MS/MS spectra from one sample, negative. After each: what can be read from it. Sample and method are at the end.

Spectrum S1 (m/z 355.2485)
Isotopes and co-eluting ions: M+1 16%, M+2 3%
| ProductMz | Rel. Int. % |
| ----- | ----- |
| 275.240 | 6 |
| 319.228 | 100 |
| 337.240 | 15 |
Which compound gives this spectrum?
Likely formula C20H36O5 ([M-H]-, ion C20H35O5-). Likely class: Fatty Acyls. (p = 0.77). Retention 1.8 min. CE 30.
Ranked candidates for C20H36O5 [M-H]-: 13,14-dihydro Prostaglandin E1, CCCCCC(O)CCC1C(O)CC(=O)C1CCCCCCC(=O)O: 12% | not listed: 88%
Annotated peaks: m/z 337.240 C20H33O4- (loss of H2O) | m/z 319.228 C20H31O3- (loss of 2 H2O)

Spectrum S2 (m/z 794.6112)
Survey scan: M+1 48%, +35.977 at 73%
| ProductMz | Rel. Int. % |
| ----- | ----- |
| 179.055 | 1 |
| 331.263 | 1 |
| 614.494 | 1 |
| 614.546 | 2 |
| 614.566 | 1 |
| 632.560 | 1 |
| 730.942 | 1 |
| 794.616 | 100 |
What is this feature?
Likely the lipid HexCer 40:3;O3 (C46H85NO9, [M-H]-). (p = 0.81). Retention 1.8 min. CE 30.
Annotated peaks: m/z 794.616 C46H84NO9- (precursor) | m/z 632.560 C40H74NO4- (loss of C6H10O5) | m/z 614.566 C44H72N- (loss of C2H12O9) | m/z 614.494 C39H66O5-• | m/z 331.263 C22H35O2- | m/z 179.055 C6H11O6-

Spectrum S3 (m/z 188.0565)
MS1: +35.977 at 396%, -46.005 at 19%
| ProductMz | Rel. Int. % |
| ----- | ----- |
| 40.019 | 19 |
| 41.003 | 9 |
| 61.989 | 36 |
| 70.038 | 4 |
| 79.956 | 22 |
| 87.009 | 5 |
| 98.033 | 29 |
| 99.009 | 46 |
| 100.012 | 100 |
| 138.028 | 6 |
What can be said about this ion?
The ion is C7H10NO5-. This scan alone may not settle the call. Some main peaks are unassigned, so the spectrum may be mixed. Retention 1.8 min. CE 30.

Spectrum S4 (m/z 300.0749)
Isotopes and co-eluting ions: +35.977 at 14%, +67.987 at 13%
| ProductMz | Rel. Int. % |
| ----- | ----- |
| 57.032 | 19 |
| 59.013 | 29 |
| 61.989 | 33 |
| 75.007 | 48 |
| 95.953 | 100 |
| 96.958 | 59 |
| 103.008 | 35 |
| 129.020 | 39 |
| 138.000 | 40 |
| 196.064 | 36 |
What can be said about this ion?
Low-mass fragments fit 129.020 C5H5O4-, 59.013 C2H3O2-. Retention 1.8 min. CE 30.

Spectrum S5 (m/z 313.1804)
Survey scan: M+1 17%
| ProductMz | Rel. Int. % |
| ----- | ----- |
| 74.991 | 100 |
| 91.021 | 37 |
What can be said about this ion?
Tentative composition C20H25O3-. This ion alone may not settle the call. Some main peaks are unassigned, so the spectrum may be mixed. Retention 1.8 min. CE 30.

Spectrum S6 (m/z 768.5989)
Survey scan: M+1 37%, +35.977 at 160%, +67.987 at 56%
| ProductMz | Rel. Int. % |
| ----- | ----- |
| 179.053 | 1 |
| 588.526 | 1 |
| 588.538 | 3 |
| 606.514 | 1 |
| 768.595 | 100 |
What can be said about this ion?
Tentative composition C44H82NO9-. Likely class: Sphingolipids. (p = 0.89). Retention 1.8 min. CE 30.
Annotated peaks: m/z 768.595 C44H82NO9- (precursor) | m/z 606.514 C37H68NO5- (loss of C7H14O4) | m/z 588.538 C38H70NO3- (loss of C6H12O6) | m/z 588.526 C42H68O-•

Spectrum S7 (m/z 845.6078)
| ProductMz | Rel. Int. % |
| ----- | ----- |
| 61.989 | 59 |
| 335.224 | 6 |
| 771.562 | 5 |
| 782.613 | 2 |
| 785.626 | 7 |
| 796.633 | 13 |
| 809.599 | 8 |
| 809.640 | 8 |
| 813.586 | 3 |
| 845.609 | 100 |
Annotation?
Tentative composition C46H87NO10P-. What was isolated is the M+1 isotope of that ion. (p = 0.65). Retention 1.8 min. CE 30.

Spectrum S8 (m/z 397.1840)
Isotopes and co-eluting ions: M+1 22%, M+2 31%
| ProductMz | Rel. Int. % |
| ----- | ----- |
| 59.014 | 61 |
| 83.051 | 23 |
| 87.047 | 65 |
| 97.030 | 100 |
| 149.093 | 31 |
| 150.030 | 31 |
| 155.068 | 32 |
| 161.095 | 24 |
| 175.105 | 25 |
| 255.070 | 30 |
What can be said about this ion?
Tentative composition C20H29O8-. Retention 1.8 min. CE 30.

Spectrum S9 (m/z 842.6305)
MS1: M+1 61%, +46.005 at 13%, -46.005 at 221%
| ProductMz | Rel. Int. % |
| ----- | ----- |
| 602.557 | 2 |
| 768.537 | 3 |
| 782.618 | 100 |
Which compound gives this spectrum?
Tentative composition C47H88NO11-. This scan alone may not settle the call. (p = 0.81). Retention 1.8 min. CE 30.
Annotated peaks: m/z 782.618 C45H84NO9- (loss of C2H4O2)

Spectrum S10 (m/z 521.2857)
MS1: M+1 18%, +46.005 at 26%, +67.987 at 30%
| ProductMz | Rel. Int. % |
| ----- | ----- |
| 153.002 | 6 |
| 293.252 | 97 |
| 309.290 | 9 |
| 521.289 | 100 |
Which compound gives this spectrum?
The ion is C25H46O9P-. This scan alone may not settle the call. Retention 1.8 min. CE 30.

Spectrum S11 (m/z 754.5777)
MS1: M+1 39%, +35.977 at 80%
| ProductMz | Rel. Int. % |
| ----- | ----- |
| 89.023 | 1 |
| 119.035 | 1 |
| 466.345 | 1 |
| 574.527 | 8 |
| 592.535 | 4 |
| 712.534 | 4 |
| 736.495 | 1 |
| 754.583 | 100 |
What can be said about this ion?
Tentative composition C43H80NO9-. This scan alone may not settle the call. Retention 1.9 min. CE 30.

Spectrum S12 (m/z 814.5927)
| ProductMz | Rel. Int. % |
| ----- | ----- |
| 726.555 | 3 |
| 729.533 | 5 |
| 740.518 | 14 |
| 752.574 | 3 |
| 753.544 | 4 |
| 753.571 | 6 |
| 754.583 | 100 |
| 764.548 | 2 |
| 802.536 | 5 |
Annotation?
Tentative composition C45H85NO9P-. Retention 1.9 min. CE 30.

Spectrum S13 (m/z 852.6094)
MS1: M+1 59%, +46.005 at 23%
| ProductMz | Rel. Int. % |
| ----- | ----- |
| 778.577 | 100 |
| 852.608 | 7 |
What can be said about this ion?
Likely the lipid PC O-38:5 (C46H84NO7P, [M+CH3COO]-). (p = 0.78). Retention 1.9 min. CE 30.
Annotated peaks: m/z 852.608 C48H87NO9P- (precursor) | m/z 778.577 C45H81NO7P- (loss of C3H6O2)

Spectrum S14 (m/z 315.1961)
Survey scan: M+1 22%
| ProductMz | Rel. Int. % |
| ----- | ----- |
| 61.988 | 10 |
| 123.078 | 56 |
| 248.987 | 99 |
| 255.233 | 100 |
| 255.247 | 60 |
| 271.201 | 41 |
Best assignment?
Likely formula C20H28O3 ([M-H]-, ion C20H27O3-). Some main peaks are unassigned, so the spectrum may be mixed. Retention 1.9 min. CE 30.

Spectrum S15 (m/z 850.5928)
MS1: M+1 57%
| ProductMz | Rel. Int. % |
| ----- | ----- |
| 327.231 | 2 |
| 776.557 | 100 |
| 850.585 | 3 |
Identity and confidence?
Likely the lipid PC O-38:6 (C46H82NO7P, [M+CH3COO]-). (p = 0.85). Retention 1.9 min. CE 30.
Annotated peaks: m/z 776.557 C45H79NO7P- (loss of C3H6O2)

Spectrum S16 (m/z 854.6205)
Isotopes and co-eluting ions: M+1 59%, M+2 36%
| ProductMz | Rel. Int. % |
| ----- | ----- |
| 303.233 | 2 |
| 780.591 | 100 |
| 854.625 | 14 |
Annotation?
Likely formula C46H86NO7P ([M+CH3COO]-, ion C48H89NO9P-). Likely class: Glycerophospholipids. (p = 0.84). Retention 1.9 min. CE 30.
Annotated peaks: m/z 854.625 C48H89NO9P- (precursor) | m/z 780.591 C45H83NO7P- (loss of C3H6O2)

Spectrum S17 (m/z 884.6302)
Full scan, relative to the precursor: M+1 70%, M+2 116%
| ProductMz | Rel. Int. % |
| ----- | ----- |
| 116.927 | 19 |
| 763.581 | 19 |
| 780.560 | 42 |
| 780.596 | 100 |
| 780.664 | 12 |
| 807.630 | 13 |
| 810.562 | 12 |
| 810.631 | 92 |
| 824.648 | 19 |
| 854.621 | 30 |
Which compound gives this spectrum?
Precursor loses CH2O to 854.621, C2H2O3 to 810.631. Retention 1.9 min. CE 30.

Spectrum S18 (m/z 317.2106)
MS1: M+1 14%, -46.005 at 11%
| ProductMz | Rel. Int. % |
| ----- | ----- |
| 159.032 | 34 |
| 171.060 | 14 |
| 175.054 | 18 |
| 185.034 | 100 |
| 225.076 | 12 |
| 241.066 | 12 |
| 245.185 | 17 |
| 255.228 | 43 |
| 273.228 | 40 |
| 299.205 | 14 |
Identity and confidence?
The ion is C20H29O3-. This scan alone may not settle the call. Some main peaks are unassigned, so the spectrum may be mixed. Retention 1.9 min. CE 30.

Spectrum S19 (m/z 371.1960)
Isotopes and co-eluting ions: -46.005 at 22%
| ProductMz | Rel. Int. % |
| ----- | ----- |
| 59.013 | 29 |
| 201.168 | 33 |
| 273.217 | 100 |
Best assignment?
Tentative composition C20H32ClO4-. This ion alone may not settle the call. Some main peaks are unassigned, so the spectrum may be mixed. Retention 1.9 min. CE 30.

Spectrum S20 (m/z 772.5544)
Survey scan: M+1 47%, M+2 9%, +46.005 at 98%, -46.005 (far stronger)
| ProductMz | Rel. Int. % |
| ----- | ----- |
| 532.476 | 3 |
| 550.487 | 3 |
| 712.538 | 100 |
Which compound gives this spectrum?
Tentative composition C42H78NO11-. (p = 0.83). Retention 1.9 min. CE 30.
Annotated peaks: m/z 712.538 C40H74NO9- (loss of C2H4O2)

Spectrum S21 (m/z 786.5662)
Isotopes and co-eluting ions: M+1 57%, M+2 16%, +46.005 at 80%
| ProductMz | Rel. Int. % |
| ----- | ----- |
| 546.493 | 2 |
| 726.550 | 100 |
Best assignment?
Tentative composition C43H80NO11-. This scan alone may not settle the call. (p = 0.82). Retention 1.9 min. CE 30.
Annotated peaks: m/z 726.550 C41H76NO9- (loss of C2H4O2)

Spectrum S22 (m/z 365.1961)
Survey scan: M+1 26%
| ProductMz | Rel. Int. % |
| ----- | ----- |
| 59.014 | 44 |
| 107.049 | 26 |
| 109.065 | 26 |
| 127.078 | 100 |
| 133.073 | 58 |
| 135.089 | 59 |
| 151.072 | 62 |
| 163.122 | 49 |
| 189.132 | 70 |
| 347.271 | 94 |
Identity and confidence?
Tentative composition C20H29O6-. Some main peaks are unassigned, so the spectrum may be mixed. Retention 1.9 min. CE 30.

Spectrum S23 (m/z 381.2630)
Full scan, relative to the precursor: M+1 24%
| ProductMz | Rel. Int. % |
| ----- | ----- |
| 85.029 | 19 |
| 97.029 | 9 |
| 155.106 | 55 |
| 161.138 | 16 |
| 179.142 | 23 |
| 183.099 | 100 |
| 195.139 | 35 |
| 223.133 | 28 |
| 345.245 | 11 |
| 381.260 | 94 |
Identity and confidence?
Precursor loses 2 H2O to 345.245. Low-mass fragments fit 85.029 C4H5O2-. Retention 1.9 min. CE 30.

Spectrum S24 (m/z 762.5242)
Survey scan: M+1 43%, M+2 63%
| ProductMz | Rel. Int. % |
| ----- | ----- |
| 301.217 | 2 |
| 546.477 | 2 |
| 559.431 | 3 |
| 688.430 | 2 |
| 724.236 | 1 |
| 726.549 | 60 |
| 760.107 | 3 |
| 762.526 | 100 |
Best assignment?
Likely the lipid HexCer 35:2;O3 (C41H77NO9, [M+Cl]-). This ion alone may not settle the call. (p = 0.85). Retention 1.9 min. CE 30.
Annotated peaks: m/z 762.526 C41H77ClNO9- (precursor) | m/z 726.549 C41H76NO9- (loss of HCl)

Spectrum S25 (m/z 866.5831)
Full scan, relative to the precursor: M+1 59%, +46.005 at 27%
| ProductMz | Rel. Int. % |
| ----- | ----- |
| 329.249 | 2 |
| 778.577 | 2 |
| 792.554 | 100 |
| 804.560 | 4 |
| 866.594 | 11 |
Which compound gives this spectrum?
A weak lead: PC 38:6, C46H80NO8P, [M+CH3COO]-. What was isolated is the M+2 isotope of that ion. (p = 0.69). Retention 1.9 min. CE 30.

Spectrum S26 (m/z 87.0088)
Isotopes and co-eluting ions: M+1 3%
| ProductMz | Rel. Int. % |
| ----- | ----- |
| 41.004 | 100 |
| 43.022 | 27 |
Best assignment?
Tentative composition C3H3O3-. Possibly formed in the source. (p = 0.69). Retention 1.9 min. CE 30.
Annotated peaks: m/z 41.004 C2HO- (loss of CH2O2)

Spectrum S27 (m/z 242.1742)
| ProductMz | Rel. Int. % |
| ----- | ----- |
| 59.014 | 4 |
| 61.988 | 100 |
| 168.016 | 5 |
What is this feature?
The ion is C13H24NO3-. This scan alone may not settle the call. (p = 0.95) The spectrum may be mixed. Retention 1.9 min. CE 30.

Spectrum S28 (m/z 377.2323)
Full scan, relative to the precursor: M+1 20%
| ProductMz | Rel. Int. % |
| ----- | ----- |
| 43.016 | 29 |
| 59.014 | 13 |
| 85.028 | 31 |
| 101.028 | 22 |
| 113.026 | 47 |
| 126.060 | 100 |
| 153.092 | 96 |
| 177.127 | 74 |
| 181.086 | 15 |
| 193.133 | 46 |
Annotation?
Tentative composition C22H33O5-. Some main peaks are unassigned, so the spectrum may be mixed. Retention 1.9 min. CE 30.

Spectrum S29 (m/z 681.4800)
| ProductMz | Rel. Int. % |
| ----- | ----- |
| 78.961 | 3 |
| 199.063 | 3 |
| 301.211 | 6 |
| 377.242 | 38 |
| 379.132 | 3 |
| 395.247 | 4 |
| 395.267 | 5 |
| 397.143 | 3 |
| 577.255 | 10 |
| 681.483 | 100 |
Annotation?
Tentative composition C39H70O7P-. This scan alone may not settle the call. Retention 1.9 min. CE 30.

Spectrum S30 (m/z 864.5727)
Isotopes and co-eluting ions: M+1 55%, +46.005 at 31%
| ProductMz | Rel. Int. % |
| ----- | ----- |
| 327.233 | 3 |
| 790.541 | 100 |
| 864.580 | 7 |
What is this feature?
Likely the lipid PC 38:6 (C46H80NO8P, [M+CH3COO]-). (p = 0.84). Retention 1.9 min. CE 30.

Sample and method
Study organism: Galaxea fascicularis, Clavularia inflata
Mass spectrometer: ABI Sciex 6600 TripleTOF
This injection: material: whole coral holobiont; time: 72 h; treatment: control (27 °C); method: HILIC, negative mode; chromatography: HILIC; ACQUITY UPLC BEH Amide (100 x 2.1mm,1.7um)
Study: Lineage-Specific Thermal Tolerance Mechanisms in Stony and Soft Corals: Insights from Photophysiology and Metabolomics
Repository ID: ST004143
